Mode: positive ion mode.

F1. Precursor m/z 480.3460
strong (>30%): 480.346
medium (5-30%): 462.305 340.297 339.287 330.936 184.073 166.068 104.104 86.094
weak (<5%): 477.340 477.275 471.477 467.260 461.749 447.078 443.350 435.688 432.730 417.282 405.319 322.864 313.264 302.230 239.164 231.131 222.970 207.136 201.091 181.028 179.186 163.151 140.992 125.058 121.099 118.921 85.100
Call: Composition C24H51NO6P+; not identified further. This scan alone may not settle the call. Elutes at 471 s.

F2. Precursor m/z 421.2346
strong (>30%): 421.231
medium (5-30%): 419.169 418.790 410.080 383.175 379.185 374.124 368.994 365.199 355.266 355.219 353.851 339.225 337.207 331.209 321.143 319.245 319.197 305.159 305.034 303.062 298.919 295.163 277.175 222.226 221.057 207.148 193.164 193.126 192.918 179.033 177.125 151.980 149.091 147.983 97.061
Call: Tentative composition C18H39NaO7P+. This scan alone may not settle the call. Elutes at 477 s.

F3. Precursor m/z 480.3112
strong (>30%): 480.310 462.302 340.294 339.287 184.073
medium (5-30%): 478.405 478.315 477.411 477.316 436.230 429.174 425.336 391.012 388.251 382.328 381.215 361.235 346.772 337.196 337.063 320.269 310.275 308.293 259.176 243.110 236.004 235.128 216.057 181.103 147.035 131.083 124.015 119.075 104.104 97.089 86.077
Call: Tentative composition C23H47NO7P+. Class: Glycerophospholipids. (p = 0.58). Elutes at 468 s.
Annotated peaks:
- 480.310 C23H47NO7P+ precursor
- 462.302 C23H45NO6P+ loss of H2O
- 382.328 C23H44NO3+ loss of H3PO4
- 381.215 C21H34O4P+ loss of C2H13NO3
- 361.235 C22H33O4+
- 339.287 C21H39O3+
- 310.275 C19H36NO2+
- 308.293 C20H38NO+
- 184.073 C5H15NO4P+
- 181.103 C14H13+
- 124.015 C2H7NO3P+

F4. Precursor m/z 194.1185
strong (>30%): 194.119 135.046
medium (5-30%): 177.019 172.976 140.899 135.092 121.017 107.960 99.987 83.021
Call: Composition C11H16NO2+; not identified further. This scan alone may not settle the call. Elutes at 483 s.

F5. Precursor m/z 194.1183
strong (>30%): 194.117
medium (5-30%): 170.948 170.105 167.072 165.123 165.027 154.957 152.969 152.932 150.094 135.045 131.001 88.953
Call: Tentative composition C11H16NO2+. This scan alone may not settle the call. Elutes at 480 s.

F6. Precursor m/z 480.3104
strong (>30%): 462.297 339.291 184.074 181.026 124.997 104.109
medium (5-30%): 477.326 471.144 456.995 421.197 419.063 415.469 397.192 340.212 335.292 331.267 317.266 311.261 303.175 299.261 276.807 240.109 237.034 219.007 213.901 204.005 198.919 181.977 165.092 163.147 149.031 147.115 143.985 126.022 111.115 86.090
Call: Composition C23H47NO7P+; not identified further. Class: Glycerophospholipids. This scan alone may not settle the call. (p = 0.97). Elutes at 469 s.
Annotated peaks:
- 462.297 C23H45NO6P+ loss of H2O
- 339.291 C21H39O3+
- 335.292 C22H39O2+
- 331.267 C22H35O2+
- 317.266 C18H37O4+
- 303.175 C15H28O4P+
- 204.005 C6H7NO5P+
- 181.026 C5H10O5P+
- 165.092 C10H13O2+
- 163.147 C12H19+
- 147.115 C11H15+
- 143.985 C4H3NO3P+
- 111.115 C8H15+

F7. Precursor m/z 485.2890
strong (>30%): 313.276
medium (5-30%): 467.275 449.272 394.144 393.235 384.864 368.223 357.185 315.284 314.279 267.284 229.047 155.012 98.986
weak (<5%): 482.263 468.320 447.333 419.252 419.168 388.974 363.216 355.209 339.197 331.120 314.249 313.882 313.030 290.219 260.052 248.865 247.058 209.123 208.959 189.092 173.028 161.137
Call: Probably LPG 16:0, C22H45O9P, as [M+H]+. (p = 0.75). Elutes at 477 s.
Annotated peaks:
- 467.275 C22H44O8P+ loss of H2O
- 355.209 C19H31O6+
- 313.276 C19H37O3+
- 189.092 C12H13O2+

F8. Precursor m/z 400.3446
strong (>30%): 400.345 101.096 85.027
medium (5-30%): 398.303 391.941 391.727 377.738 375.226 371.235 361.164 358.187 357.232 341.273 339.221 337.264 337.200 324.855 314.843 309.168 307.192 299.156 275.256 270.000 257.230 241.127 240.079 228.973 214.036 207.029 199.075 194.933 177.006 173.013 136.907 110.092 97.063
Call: Composition C23H46NO4+; not identified further. This scan alone may not settle the call. Elutes at 480 s.

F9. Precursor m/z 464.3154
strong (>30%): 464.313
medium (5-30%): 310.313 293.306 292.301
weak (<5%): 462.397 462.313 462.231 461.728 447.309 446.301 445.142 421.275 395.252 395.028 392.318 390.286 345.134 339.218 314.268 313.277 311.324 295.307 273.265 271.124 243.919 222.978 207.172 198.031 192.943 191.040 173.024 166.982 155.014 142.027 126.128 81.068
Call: Tentative composition C23H47NO6P+. Class: Glycerophospholipids. (p = 0.87). Elutes at 482 s.
Annotated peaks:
- 464.313 C23H47NO6P+ precursor
- 446.301 C23H45NO5P+ loss of H2O
- 421.275 C21H42O6P+ loss of C2H5N
- 395.252 C19H40O6P+ loss of C4H7N
- 314.268 C18H36NO3+
- 310.313 C20H40NO+
- 292.301 C20H38N+
- 207.172 C14H23O+
- 198.031 C8H9NO3P+
- 126.128 C8H16N+

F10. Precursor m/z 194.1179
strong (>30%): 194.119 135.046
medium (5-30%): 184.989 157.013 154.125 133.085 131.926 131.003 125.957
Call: Tentative composition C11H16NO2+. Elutes at 482 s.

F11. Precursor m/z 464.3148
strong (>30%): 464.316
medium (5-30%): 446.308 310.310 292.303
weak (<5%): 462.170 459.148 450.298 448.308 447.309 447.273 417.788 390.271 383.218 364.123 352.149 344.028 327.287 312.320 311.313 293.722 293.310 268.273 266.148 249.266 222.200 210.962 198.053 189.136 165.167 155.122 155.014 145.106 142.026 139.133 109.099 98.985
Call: Composition C23H47NO6P+; not identified further. Elutes at 481 s.

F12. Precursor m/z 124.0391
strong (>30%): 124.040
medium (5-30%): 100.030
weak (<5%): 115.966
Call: Tentative composition C6H6NO2+. This scan alone may not settle the call. Elutes at 480 s.

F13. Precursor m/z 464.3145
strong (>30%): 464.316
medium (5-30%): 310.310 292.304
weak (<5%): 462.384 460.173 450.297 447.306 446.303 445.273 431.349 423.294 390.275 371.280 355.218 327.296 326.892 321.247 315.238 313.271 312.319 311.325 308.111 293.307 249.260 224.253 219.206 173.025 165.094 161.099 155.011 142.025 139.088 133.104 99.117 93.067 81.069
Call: Composition C23H47NO6P+; not identified further. Elutes at 480 s.

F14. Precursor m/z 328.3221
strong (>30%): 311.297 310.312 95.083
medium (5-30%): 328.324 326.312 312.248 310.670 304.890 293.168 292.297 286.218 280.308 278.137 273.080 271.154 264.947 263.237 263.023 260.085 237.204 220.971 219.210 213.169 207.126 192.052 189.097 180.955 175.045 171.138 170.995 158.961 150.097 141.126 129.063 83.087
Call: Composition C20H42NO2+; not identified further. Some main peaks are unassigned, so the spectrum may be mixed. Elutes at 472 s.

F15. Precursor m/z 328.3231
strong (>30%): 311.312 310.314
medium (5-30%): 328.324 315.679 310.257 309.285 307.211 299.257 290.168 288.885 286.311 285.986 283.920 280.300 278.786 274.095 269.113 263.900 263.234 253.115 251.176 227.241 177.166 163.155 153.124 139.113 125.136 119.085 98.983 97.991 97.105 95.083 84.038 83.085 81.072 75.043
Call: Tentative composition C20H42NO2+. Some main peaks are unassigned, so the spectrum may be mixed. Elutes at 469 s.

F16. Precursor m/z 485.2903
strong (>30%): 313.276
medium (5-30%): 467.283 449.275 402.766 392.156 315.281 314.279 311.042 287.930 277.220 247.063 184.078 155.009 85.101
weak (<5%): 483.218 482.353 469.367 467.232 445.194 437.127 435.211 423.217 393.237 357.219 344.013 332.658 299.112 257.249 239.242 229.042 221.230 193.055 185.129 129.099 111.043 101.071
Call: Probably LPG 16:0, C22H45O9P, as [M+H]+. (p = 0.75). Elutes at 476 s.
Annotated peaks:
- 357.219 C19H34O4P+
- 313.276 C19H37O3+
- 155.009 C3H8O5P+
- 111.043 C6H7O2+
- 85.101 C6H13+

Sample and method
Species: Mus musculus
Acquired on: maXis
Preparation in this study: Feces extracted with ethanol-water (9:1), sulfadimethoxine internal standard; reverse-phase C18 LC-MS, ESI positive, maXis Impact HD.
Material: feces
Genotype: Iga knockout
Health: obese no IgA
Antibiotics: none
Extract: ethanol-water (9:1)
Treatment: high-fat diet
Method: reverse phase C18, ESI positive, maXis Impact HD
Strain: C57Bl/6
Time: 11 months
Project: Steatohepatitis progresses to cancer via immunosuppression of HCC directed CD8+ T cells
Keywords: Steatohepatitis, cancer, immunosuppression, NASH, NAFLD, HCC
